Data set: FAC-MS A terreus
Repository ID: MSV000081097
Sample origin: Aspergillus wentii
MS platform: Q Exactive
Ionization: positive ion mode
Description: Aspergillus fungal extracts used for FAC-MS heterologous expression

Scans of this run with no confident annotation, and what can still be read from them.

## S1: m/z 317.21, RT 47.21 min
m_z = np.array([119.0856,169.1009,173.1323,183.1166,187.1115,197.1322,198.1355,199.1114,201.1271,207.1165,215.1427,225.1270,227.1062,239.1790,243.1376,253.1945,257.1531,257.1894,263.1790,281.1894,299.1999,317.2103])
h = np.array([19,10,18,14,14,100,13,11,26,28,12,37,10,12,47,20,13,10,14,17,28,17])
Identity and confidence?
Fragments with one fitting formula: 173.1323 C13H17+, 169.1009 C13H13+, 119.0856 C9H11+.

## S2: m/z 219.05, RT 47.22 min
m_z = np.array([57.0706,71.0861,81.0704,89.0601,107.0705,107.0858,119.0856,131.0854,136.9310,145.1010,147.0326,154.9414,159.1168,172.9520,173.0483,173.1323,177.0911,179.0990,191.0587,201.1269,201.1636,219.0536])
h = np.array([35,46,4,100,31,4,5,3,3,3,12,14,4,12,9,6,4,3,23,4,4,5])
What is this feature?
No confident match or formula.

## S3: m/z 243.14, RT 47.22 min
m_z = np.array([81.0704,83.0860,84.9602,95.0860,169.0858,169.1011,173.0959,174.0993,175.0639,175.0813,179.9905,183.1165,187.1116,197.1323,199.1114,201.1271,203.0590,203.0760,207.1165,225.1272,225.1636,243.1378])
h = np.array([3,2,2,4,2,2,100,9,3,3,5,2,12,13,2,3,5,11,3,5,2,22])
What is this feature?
Unknown.

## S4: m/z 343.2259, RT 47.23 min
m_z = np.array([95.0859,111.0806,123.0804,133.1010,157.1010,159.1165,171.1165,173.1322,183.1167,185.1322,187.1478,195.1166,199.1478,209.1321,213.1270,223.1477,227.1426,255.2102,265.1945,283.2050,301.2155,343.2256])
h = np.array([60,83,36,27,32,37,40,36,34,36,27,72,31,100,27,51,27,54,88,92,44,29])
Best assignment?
Fragments with one fitting formula: 173.1322 C13H17+, 171.1165 C13H15+, 159.1165 C12H15+, 157.1010 C12H13+, 133.1010 C10H13+, 123.0804 C8H11O+, 111.0806 C7H11O+, 95.0859 C7H11+.

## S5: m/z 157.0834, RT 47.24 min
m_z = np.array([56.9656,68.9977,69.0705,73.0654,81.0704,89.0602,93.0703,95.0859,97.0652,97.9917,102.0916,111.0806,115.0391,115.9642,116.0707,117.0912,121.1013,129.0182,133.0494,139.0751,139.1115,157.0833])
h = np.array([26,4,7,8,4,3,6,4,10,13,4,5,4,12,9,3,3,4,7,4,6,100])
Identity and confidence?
Fragments with one fitting formula: 117.0912 C6H13O2+, 116.0707 C5H10NO2+.

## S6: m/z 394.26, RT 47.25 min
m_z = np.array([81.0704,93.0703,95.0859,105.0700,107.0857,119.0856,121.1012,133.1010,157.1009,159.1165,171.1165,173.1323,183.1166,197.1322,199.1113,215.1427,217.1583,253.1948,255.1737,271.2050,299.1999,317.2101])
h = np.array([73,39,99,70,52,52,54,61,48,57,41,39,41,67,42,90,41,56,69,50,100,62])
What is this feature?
Fragments with one fitting formula: 173.1323 C13H17+, 171.1165 C13H15+, 159.1165 C12H15+, 157.1009 C12H13+, 133.1010 C10H13+, 119.0856 C9H11+, 107.0857 C8H11+, 105.0700 C8H9+, 95.0859 C7H11+, 93.0703 C7H9+.

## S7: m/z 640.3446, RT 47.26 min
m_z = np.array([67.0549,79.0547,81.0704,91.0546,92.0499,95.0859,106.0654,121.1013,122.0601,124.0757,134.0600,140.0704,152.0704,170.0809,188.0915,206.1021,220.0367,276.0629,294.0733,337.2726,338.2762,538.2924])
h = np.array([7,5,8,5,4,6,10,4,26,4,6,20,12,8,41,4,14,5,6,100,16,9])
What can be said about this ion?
Fragments with one fitting formula: 170.0809 C8H12NO3+, 152.0704 C8H10NO2+, 140.0704 C7H10NO2+, 122.0601 C7H8NO+, 106.0654 C7H8N+.

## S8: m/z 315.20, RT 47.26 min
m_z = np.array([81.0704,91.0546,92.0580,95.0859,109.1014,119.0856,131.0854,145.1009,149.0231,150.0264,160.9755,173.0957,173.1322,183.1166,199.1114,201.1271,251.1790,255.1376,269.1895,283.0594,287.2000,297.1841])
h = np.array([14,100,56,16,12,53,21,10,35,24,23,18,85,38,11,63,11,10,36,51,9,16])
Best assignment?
Fragments with one fitting formula: 109.1014 C8H13+, 95.0859 C7H11+, 91.0546 C7H7+.

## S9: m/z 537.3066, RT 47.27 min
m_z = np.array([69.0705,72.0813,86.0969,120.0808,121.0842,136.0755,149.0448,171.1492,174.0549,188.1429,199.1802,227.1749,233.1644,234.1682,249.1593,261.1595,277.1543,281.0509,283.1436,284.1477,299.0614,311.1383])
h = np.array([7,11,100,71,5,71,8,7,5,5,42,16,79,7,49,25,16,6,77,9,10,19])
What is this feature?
Fragments with one fitting formula: 171.1492 C9H19N2O+, 149.0448 C5H9O5+, 136.0755 C8H10NO+, 120.0808 C8H10N+.

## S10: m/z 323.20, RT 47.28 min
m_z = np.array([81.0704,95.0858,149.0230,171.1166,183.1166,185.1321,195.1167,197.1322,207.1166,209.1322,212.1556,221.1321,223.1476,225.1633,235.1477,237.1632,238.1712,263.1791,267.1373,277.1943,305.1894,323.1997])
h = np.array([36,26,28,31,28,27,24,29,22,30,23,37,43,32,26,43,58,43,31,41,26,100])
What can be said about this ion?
Reads as calcium adduct ion (CaC13H33NO5+).

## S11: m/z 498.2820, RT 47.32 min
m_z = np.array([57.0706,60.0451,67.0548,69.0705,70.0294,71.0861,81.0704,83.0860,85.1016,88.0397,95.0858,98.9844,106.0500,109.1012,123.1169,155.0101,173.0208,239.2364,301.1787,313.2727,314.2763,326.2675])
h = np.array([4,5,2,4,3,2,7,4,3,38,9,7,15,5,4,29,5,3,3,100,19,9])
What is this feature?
Fragments with one fitting formula: 109.1012 C8H13+, 106.0500 C3H8NO3+, 95.0858 C7H11+, 88.0397 C3H6NO2+.

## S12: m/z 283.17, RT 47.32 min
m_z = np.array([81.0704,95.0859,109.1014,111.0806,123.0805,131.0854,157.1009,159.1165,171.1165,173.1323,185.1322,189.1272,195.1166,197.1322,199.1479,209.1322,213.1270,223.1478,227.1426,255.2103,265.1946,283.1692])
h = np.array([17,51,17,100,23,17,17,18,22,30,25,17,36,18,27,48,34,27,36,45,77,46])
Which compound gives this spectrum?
Fragments with one fitting formula: 173.1323 C13H17+, 171.1165 C13H15+, 159.1165 C12H15+, 157.1009 C12H13+, 131.0854 C10H11+, 123.0805 C8H11O+, 111.0806 C7H11O+, 109.1014 C8H13+, 95.0859 C7H11+.

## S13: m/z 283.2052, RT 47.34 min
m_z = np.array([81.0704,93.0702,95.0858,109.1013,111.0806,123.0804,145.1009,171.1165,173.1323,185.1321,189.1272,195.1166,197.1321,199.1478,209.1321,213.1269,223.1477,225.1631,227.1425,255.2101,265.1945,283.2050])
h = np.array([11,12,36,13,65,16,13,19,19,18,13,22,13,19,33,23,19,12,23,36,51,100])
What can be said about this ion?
Fragments with one fitting formula: 173.1323 C13H17+, 171.1165 C13H15+, 145.1009 C11H13+, 123.0804 C8H11O+, 111.0806 C7H11O+, 109.1013 C8H13+, 95.0858 C7H11+, 93.0702 C7H9+.

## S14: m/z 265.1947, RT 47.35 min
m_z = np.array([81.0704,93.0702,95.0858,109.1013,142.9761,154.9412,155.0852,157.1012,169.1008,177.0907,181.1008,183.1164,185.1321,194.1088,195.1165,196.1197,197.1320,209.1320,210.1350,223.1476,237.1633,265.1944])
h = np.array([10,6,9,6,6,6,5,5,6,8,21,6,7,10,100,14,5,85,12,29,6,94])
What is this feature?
Fragments with one fitting formula: 169.1008 C13H13+, 157.1012 C12H13+, 109.1013 C8H13+, 95.0858 C7H11+, 93.0702 C7H9+.

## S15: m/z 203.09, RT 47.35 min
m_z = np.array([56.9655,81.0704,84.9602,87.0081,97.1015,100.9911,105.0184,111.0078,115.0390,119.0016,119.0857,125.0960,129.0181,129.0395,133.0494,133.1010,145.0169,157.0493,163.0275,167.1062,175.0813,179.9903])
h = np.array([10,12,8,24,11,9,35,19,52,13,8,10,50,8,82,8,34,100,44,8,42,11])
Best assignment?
Fragments with one fitting formula: 157.0493 C7H9O4+, 133.1010 C10H13+, 133.0494 C5H9O4+, 129.0181 C5H5O4+, 125.0960 C8H13O+, 119.0857 C9H11+, 115.0390 C5H7O3+, 105.0184 C3H5O4+, 97.1015 C7H13+.

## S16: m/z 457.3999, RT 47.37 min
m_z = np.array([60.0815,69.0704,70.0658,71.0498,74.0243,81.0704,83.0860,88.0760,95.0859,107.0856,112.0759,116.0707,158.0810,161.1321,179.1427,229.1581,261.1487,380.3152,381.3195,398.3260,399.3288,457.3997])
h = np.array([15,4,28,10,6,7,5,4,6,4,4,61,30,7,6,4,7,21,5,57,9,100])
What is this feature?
Fragments with one fitting formula: 161.1321 C12H17+, 158.0810 C7H12NO3+, 116.0707 C5H10NO2+, 112.0759 C6H10NO+, 107.0856 C8H11+, 88.0760 C4H10NO+.

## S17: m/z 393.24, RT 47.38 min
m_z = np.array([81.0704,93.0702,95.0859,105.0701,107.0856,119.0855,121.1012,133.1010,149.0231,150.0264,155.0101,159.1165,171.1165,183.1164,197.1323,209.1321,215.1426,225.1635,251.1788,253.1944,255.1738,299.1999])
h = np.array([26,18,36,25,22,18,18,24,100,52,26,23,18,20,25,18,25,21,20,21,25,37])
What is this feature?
Fragments with one fitting formula: 171.1165 C13H15+, 159.1165 C12H15+, 133.1010 C10H13+, 119.0855 C9H11+, 107.0856 C8H11+, 105.0701 C8H9+, 95.0859 C7H11+, 93.0702 C7H9+.

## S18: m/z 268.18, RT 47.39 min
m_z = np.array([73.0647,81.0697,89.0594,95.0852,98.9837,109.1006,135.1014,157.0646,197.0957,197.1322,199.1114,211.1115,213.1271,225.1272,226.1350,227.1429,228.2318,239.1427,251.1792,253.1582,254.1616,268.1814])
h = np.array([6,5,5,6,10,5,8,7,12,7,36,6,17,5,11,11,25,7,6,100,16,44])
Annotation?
Fragments with one fitting formula: 109.1006 C8H13+, 95.0852 C7H11+, 81.0697 C6H9+, 73.0647 C4H9O+.

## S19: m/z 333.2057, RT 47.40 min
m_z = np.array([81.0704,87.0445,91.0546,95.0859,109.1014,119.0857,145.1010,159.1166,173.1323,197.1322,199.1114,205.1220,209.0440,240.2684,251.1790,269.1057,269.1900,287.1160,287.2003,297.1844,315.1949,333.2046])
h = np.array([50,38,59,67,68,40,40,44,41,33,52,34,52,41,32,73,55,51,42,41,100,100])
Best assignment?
Fragments with one fitting formula: 173.1323 C13H17+, 159.1166 C12H15+, 145.1010 C11H13+, 119.0857 C9H11+, 109.1014 C8H13+.

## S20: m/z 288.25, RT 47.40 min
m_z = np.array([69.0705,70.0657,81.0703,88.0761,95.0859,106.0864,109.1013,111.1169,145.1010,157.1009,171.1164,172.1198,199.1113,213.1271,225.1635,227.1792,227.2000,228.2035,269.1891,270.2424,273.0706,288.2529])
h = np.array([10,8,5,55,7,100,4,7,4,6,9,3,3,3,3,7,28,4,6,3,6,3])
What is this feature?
Fragments with one fitting formula: 88.0761 C4H10NO+.

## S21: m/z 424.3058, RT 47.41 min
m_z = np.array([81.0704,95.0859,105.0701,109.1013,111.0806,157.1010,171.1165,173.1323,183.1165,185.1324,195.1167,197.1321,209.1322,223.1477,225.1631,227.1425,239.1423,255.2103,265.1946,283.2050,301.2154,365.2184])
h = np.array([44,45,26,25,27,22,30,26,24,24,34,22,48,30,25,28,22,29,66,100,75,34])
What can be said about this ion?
Fragments with one fitting formula: 173.1323 C13H17+, 171.1165 C13H15+, 157.1010 C12H13+, 111.0806 C7H11O+, 109.1013 C8H13+, 105.0701 C8H9+, 95.0859 C7H11+.

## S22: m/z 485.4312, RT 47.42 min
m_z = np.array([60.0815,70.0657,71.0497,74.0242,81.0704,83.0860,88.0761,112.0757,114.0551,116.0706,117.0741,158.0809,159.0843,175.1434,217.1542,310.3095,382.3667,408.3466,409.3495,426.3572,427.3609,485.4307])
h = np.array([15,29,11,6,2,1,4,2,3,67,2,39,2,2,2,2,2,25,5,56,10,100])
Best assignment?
Fragments with one fitting formula: 158.0809 C7H12NO3+, 116.0706 C5H10NO2+, 88.0761 C4H10NO+.
